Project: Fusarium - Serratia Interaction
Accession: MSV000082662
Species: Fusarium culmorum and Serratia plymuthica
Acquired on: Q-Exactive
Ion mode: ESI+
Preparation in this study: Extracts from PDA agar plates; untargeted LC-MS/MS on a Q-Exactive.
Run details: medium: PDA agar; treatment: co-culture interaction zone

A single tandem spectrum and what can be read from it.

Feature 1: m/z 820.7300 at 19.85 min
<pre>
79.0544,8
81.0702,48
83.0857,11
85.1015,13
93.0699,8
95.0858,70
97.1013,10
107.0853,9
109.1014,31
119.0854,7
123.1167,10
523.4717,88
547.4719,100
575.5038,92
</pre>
By mass alone: 123.1167 C9H15+, 109.1014 C8H13+, 107.0853 C8H11+, 97.1013 C7H13+, 95.0858 C7H11+, 85.1015 C6H13+, 83.0857 C6H11+, 81.0702 C6H9+. No formula scored well. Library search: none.
